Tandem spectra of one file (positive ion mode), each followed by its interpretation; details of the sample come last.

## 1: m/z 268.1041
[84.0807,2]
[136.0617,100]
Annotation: Tentatively Adenosine, Nc1ncnc2c1ncn2C1OC(CO)C(O)C1O or a related isomer (C10H13N5O4, [M+H]+). Likely class: Purine nucleosides. RT = 15.4 min Energy setting: 40.
Chance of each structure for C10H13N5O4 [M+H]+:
- Adenosine, Nc1ncnc2c1ncn2C1OC(CO)C(O)C1O (37%)
- none of these (63%)
Fragment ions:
- 136.0617 C5H6N5+

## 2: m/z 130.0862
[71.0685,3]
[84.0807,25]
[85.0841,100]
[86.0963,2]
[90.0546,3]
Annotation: Composition C6H12NO2+; not identified further. Possibly formed in the source. Much of the strong signal is not assigned to this ion. RT = 15.4 min Energy setting: 40.

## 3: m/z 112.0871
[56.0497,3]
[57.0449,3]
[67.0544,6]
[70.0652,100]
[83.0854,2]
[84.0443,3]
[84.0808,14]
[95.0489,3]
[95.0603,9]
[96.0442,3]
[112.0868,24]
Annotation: Likely formula C5H9N3 ([M+H]+, ion C5H10N3+). RT = 15.4 min Energy setting: 40.
Chance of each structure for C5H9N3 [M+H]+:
- 2,5-dihydropyrrole-1-carboximidamide, N=C(N)N1CC=CC1 (23%)
- 5-imino-3,4-dihydro-2H-pyridin-6-amine, N=C1CCCN=C1N (13%)
- 6-methyl-4,5-dihydropyrimidin-2-amine, CC1=NC(N)=NCC1 (7%)
- none of these (57%)
Fragment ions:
- 70.0652 C4H8N+ loss of CH2N2
- 95.0603 C5H7N2+ loss of NH3
- 112.0868 precursor

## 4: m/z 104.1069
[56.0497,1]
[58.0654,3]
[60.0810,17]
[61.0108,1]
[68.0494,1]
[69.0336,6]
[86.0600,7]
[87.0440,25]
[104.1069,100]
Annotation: Composition C5H14NO+; not identified further. RT = 15.4 min Energy setting: 40.

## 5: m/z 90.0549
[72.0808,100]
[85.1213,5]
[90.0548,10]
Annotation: Composition C3H8NO2+; not identified further. This scan alone may not settle the call. Much of the strong signal is not assigned to this ion. RT = 15.5 min Energy setting: 40.

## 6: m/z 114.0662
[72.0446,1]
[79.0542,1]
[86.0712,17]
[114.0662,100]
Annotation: Likely formula C4H7N3O ([M+H]+, ion C4H8N3O+). RT = 15.5 min Energy setting: 40.
Chance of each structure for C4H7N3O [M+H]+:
- Creatinine, CN1CC(=O)NC1=N (30%)
- none of these (70%)
Fragment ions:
- 72.0446 C3H6NO+ loss of CH2N2
- 86.0712 C3H8N3+ loss of CO
- 114.0662 precursor

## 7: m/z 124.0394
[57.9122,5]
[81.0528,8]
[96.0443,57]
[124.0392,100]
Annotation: Likely formula C6H5NO2 ([M+H]+, ion C6H6NO2+). RT = 15.5 min Energy setting: 40.
Chance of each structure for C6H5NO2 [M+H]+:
- Picolinic acid, O=C(O)c1ccccn1 (36%)
- none of these (64%)
Fragment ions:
- 96.0443 C5H6NO+ loss of CO
- 124.0392 precursor

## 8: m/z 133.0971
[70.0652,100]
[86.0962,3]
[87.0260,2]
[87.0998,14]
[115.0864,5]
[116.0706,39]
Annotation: [M+H]+ of C5H12N2O2, probably Ornithine, NCCCC(N)C(=O)O. Likely class: Carboxylic acids and derivatives. RT = 15.6 min Energy setting: 40.
Chance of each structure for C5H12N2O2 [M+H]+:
- Ornithine, NCCCC(N)C(=O)O (71%)
- none of these (29%)
Fragment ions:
- 70.0652 C4H8N+ loss of CH5NO2
- 115.0864 C5H11N2O+ loss of H2O
- 116.0706 C5H10NO2+ loss of NH3

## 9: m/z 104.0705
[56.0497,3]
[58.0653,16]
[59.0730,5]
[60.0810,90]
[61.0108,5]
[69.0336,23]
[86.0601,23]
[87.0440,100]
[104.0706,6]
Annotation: Likely formula C4H9NO2 ([M+H]+, ion C4H10NO2+). The spectrum may be mixed. RT = 15.6 min Energy setting: 40.
Chance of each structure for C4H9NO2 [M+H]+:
- gamma-Aminobutyric acid, NCCCC(=O)O (31%)
- 3-Aminobutanoic acid, CC(N)CC(=O)O (4%)
- none of these (65%)
Fragment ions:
- 58.0653 C3H8N+ loss of CH2O2
- 60.0810 C3H10N+ loss of CO2
- 69.0336 C4H5O+ loss of H2O + NH3
- 86.0601 C4H8NO+ loss of H2O
- 87.0440 C4H7O2+ loss of NH3
- 104.0706 precursor

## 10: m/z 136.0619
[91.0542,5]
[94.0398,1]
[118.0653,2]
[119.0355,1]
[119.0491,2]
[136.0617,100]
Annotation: Ion formula probably C5H6N5+. RT = 15.6 min Energy setting: 40.

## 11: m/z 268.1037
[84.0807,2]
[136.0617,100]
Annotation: Tentatively Adenosine, Nc1ncnc2c1ncn2C1OC(CO)C(O)C1O or a related isomer (C10H13N5O4, [M+H]+). Likely class: Purine nucleosides. RT = 15.6 min Energy setting: 40.
Chance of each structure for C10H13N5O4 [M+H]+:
- Adenosine, Nc1ncnc2c1ncn2C1OC(CO)C(O)C1O (37%)
- none of these (63%)
Fragment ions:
- 136.0617 C5H6N5+

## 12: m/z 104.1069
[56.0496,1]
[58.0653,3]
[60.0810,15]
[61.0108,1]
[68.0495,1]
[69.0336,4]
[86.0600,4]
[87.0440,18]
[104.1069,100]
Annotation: Composition C5H14NO+; not identified further. RT = 15.7 min Energy setting: 40.

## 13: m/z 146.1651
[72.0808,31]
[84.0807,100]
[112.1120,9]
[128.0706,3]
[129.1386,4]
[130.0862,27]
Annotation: Small ions: 72.0808 C4H10N+. No formula scored well. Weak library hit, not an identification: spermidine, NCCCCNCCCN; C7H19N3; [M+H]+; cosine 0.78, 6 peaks. RT = 15.7 min Energy setting: 40.

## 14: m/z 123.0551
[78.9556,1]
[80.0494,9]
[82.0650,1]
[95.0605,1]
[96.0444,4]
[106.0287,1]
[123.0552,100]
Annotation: [M+H]+ of C6H6N2O, probably Nicotinamide, NC(=O)c1cccnc1. Likely class: Pyridines and derivatives. RT = 15.7 min Energy setting: 40.
Chance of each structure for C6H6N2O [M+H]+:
- Nicotinamide, NC(=O)c1cccnc1 (86%)
- none of these (14%)
Fragment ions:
- 80.0494 C5H6N+ loss of HNCO
- 95.0605 C5H7N2+ loss of CO
- 96.0444 C5H6NO+ loss of HCN
- 106.0287 C6H4NO+ loss of NH3
- 123.0552 precursor

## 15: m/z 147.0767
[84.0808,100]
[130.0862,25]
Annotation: Composition C5H11N2O3+; not identified further. The spectrum may be mixed. RT = 15.7 min Energy setting: 40.

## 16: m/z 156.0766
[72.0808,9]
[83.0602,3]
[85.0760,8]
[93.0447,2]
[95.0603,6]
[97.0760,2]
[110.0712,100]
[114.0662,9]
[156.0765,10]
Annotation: [M+H]+ of C6H9N3O2, probably histidine, NC(Cc1c[nH]cn1)C(=O)O. Likely class: Carboxylic acids and derivatives. RT = 15.7 min Energy setting: 40.
Chance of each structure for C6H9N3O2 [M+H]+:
- histidine, NC(Cc1c[nH]cn1)C(=O)O (88%)
- none of these (12%)
Fragment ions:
- 72.0808 C4H10N+ loss of C2N2O2
- 85.0760 C4H9N2+ loss of C2HNO2
- 95.0603 C5H7N2+ loss of CH3NO2
- 110.0712 C5H8N3+ histidine immonium
- 114.0662 C4H8N3O+ loss of C2H2O
- 156.0765 precursor

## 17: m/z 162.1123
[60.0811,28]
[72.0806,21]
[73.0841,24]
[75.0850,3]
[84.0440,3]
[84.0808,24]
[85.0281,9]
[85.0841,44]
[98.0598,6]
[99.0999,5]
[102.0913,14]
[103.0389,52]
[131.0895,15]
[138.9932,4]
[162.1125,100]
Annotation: Ion formula probably C7H16NO3+. The call may need more than this one scan. RT = 15.7 min Energy setting: 40.
Fragment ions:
- 60.0811 C3H10N+
- 72.0806 C4H10N+ loss of C3H6O3
- 84.0440 C4H6NO+ loss of C3H10O2
- 84.0808 C5H10N+ loss of C2H6O3
- 85.0281 C4H5O2+ loss of C3H11NO
- 98.0598 C5H8NO+ loss of C2H8O2
- 102.0913 C5H12NO+ loss of C2H4O2
- 103.0389 C4H7O3+ loss of C3H9N
- 162.1125 precursor

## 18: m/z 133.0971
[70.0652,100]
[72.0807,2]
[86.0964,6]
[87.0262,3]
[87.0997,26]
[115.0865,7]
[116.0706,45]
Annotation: [M+H]+ of C5H12N2O2; best candidate, uncertain: Ornithine, NCCCC(N)C(=O)O. Likely class: Carboxylic acids and derivatives. RT = 15.8 min Energy setting: 40.
Chance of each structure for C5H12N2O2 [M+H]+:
- Ornithine, NCCCC(N)C(=O)O (70%)
- none of these (30%)
Fragment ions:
- 70.0652 C4H8N+ loss of CH5NO2
- 115.0865 C5H11N2O+ loss of H2O
- 116.0706 C5H10NO2+ loss of NH3

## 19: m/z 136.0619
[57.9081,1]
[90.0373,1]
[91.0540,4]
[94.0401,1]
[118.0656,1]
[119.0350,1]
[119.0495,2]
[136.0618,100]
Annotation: Composition C5H6N5+; not identified further. RT = 15.8 min Energy setting: 40.

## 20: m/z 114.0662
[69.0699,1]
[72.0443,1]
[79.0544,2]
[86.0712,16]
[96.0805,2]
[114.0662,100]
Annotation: Tentatively Creatinine, CN1CC(=O)NC1=N or a related isomer (C4H7N3O, [M+H]+). Likely class: Carboxylic acids and derivatives. RT = 15.9 min Energy setting: 40.
Chance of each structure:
- Creatinine, CN1CC(=O)NC1=N as [M+H]+ (38%)
- Creatine, CN(CC(=O)O)C(=N)N as [M+H-H2O]+ (7%)
- none of these (55%)
Fragment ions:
- 72.0443 C3H6NO+ loss of CH2N2
- 86.0712 C3H8N3+ loss of CO
- 114.0662 precursor

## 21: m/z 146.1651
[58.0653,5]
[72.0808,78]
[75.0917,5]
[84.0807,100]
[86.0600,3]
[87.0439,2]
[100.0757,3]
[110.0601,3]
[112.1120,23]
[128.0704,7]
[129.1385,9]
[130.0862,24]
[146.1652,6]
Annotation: Composition C7H20N3+; not identified further. Much of the strong signal is not assigned to this ion. RT = 15.9 min Energy setting: 40.

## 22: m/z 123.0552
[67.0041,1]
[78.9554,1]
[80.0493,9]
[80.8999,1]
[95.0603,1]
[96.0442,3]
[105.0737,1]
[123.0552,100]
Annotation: Tentatively Nicotinamide, NC(=O)c1cccnc1 or a related isomer (C6H6N2O, [M+H]+). Likely class: Pyridines and derivatives. RT = 15.9 min Energy setting: 40.
Chance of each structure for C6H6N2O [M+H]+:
- Nicotinamide, NC(=O)c1cccnc1 (45%)
- Isonicotinamide, NC(=O)c1ccncc1 (4%)
- none of these (51%)
Fragment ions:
- 80.0493 C5H6N+ loss of HNCO
- 95.0603 C5H7N2+ loss of CO
- 96.0442 C5H6NO+ loss of HCN
- 123.0552 precursor

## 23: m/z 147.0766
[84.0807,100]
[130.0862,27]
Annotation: Composition C5H11N2O3+; not identified further. The spectrum may be mixed. RT = 15.9 min Energy setting: 40.

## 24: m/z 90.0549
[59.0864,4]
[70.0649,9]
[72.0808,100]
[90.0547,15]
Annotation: Composition C3H8NO2+; not identified further. Much of the strong signal is not assigned to this ion. RT = 15.9 min Energy setting: 40.

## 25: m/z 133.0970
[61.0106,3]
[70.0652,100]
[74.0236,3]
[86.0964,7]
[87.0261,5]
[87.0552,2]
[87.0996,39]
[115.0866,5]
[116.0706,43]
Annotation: [M+H]+ of C5H12N2O2; best candidate, uncertain: Ornithine, NCCCC(N)C(=O)O. Likely class: Carboxylic acids and derivatives. RT = 15.9 min Energy setting: 40.
Chance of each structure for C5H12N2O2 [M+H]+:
- Ornithine, NCCCC(N)C(=O)O (69%)
- none of these (31%)
Fragment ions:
- 70.0652 C4H8N+ loss of CH5NO2
- 115.0866 C5H11N2O+ loss of H2O
- 116.0706 C5H10NO2+ loss of NH3

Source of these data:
Species named by the depositors: Homo sapiens
MS platform: Thermo Q Exactive Plus Orbitrap
Preparation in this study: CD163 magnetic bead isolation of myeloid cells, dried, reconstituted in 50% acetonitrile; HILIC XBridge Amide column, Q Exactive Plus, positive/negative polarity switching, m/z 70-850.
Sample: material: Brain; chromatography: HILIC; Water''s Xbridge amide (100 x 3mm, 3.5 um)
Project: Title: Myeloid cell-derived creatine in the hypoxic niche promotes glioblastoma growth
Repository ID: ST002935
